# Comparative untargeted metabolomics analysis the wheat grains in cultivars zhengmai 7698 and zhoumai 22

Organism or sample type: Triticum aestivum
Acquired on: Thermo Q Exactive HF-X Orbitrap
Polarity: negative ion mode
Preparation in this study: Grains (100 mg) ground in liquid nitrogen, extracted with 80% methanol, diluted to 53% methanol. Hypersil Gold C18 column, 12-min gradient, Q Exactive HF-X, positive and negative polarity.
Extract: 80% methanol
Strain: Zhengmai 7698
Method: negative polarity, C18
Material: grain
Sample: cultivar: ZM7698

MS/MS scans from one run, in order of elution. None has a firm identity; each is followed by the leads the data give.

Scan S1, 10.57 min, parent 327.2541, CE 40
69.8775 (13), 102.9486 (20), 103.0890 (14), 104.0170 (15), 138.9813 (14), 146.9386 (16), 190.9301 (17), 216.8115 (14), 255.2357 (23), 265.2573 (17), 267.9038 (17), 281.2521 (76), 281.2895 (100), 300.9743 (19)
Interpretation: Best ion formula, uncertain: C19H35O4-. The spectrum may be mixed.

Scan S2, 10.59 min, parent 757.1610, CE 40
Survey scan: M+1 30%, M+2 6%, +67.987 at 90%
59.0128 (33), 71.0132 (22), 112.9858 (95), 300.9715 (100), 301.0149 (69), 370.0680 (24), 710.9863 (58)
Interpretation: Formula: undetermined. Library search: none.

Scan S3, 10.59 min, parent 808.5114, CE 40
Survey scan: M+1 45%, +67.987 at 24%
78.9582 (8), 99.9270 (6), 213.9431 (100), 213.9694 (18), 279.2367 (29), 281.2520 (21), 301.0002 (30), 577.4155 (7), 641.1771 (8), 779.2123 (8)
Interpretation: Best ion formula, uncertain: C42H76NNaO10P-. Another ion of the same compound would help confirm this. Much of the strong signal is not assigned to this ion.

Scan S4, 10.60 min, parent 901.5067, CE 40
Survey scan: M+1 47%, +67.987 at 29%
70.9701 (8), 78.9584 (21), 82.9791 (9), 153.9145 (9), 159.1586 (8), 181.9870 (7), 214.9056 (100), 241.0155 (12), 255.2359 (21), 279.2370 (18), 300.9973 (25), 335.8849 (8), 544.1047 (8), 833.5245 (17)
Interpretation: The ion is C44H79NaO15P-. Another ion of the same compound would help confirm this. Much of the strong signal is not assigned to this ion.

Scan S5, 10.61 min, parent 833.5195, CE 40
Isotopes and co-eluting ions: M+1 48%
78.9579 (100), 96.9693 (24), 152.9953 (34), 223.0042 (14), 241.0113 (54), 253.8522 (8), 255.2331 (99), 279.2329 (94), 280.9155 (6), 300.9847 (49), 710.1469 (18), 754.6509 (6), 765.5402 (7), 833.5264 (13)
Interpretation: Ion C43H78O13P-, likely [M-H]- of C43H79O13P; structure open.

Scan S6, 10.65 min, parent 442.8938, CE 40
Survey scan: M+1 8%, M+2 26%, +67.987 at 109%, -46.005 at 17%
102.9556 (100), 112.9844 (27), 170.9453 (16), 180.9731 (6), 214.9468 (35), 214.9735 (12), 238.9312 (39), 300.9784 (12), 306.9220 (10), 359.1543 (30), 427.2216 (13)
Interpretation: Likely inorganic or metal-containing ion. Confidence 0.80.

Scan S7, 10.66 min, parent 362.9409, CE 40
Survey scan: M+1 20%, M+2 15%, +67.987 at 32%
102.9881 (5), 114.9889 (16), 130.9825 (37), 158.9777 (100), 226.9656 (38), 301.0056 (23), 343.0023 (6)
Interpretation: Likely inorganic or metal-containing ion. Confidence 0.80.

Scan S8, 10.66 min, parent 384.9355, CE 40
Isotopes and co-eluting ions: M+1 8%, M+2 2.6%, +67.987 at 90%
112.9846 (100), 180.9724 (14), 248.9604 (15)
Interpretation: Likely salt cluster ion: C6O6F9Na2-. Confidence 0.96.

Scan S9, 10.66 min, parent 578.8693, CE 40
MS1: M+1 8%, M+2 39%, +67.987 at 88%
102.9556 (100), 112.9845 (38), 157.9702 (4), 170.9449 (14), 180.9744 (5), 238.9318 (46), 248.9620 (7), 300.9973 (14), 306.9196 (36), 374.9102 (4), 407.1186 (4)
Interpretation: Likely inorganic or metal-containing ion. Confidence 0.80.

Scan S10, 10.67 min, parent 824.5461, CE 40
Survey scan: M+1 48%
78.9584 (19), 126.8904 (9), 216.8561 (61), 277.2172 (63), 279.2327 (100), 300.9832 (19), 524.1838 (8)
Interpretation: The ion is C45H79NO10P-. A better scan would help confirm this.

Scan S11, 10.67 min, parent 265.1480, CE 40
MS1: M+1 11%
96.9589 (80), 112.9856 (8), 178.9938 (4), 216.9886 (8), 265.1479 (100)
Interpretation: Ranked ion formulas (unconfirmed): C12H25O4S-, score 0.26. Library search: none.

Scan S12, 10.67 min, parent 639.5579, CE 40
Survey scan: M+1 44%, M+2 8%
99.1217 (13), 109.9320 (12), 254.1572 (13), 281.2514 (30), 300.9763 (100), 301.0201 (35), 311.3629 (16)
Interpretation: Best ion formula, uncertain: C39H75O6-. A better scan would help confirm this. Much of the strong signal is not assigned to this ion.

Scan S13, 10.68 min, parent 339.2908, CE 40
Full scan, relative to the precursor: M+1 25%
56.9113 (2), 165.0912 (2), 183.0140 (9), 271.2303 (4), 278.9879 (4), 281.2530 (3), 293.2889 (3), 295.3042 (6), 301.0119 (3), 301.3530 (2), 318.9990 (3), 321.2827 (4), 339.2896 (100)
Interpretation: Best ion formula, uncertain: C21H39O3-.

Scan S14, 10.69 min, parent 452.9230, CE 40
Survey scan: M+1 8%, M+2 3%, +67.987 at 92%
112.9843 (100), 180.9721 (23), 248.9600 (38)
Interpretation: Likely inorganic or metal-containing ion. Confidence 0.80.

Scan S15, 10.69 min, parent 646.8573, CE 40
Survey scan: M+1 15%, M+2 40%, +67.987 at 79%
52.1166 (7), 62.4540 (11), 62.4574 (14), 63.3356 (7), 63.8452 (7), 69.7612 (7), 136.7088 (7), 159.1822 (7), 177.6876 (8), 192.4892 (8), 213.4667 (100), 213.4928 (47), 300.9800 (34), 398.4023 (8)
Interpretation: Likely inorganic or metal-containing ion. A better scan would help confirm this. Confidence 0.78.

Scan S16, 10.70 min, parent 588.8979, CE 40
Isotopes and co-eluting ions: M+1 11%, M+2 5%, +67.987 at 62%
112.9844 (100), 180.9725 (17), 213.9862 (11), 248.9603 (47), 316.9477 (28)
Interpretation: Likely inorganic or metal-containing ion. Confidence 0.80.

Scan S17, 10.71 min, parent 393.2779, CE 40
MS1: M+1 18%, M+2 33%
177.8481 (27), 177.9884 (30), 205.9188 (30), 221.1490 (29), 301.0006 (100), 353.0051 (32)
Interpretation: The ion is C25H38NaO2-. Another ion of the same compound would help confirm this. Much of the strong signal is not assigned to this ion.

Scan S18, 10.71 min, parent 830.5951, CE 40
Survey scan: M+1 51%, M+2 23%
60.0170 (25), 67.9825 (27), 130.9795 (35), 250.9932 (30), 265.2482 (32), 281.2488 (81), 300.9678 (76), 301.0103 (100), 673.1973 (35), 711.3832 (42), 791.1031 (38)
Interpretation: Best ion formula, uncertain: C45H85NO10P-. A better scan would help confirm this. Much of the strong signal is not assigned to this ion.

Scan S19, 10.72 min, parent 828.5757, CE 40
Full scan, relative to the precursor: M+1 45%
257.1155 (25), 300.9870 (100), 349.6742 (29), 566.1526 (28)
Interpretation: Best ion formula, uncertain: C45H83NO10P-. A better scan would help confirm this.

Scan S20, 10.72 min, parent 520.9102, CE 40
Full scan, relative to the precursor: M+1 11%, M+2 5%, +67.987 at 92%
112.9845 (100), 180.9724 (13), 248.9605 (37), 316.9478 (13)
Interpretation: Likely inorganic or metal-containing ion. Confidence 0.80.

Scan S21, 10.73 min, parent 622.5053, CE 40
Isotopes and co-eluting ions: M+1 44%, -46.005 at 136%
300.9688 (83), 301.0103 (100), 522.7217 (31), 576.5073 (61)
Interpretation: Likely inorganic or metal-containing ion. Confidence 0.80.

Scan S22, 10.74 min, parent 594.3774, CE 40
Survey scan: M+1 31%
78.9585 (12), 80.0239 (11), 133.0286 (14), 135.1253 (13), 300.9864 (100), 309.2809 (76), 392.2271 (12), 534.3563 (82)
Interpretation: Main product ions: 133.0286 C8H5O2-, 78.9585 O3P-. The ion is C29H57NO9P-.

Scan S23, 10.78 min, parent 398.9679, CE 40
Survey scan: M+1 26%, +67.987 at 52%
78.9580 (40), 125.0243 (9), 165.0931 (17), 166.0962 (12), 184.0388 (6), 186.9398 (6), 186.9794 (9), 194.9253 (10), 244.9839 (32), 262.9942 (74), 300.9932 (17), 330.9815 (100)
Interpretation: Likely inorganic or metal-containing ion. Confidence 0.80.

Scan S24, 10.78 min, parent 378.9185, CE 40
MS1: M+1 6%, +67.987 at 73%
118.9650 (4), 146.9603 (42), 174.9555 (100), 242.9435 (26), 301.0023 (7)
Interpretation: Likely inorganic or metal-containing ion. Confidence 0.80.

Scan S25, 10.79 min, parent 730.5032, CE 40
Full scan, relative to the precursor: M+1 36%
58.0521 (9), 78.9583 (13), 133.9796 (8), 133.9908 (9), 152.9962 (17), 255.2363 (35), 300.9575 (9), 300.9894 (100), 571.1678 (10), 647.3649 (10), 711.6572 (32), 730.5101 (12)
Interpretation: Best ion formula, uncertain: C39H73NO9P-. Another ion of the same compound would help confirm this.

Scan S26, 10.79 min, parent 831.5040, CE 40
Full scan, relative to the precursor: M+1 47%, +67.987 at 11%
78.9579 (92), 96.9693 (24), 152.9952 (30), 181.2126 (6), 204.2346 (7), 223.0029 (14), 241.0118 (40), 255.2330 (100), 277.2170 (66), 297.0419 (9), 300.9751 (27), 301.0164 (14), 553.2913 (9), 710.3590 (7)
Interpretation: Best ion formula, uncertain: C43H76O13P-. A better scan would help confirm this. Confidence 0.80.

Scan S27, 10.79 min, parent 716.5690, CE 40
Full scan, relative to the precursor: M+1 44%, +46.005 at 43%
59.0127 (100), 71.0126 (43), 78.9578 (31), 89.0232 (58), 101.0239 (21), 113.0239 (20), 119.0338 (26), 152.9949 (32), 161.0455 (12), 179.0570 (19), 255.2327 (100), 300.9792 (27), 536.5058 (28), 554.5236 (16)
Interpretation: The ion is C40H78NO9-. Confidence 0.93.

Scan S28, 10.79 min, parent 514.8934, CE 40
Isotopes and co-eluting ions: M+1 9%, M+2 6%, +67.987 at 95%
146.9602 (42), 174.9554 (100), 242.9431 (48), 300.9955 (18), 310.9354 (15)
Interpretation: Likely inorganic or metal-containing ion. A better scan would help confirm this. Confidence 0.78.

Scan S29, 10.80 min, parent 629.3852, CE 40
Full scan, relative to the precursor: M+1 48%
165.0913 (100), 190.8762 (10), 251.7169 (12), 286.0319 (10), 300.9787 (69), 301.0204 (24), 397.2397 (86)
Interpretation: Ranked ion formulas (unconfirmed): C32H57N2O8S-, score 0.17. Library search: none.
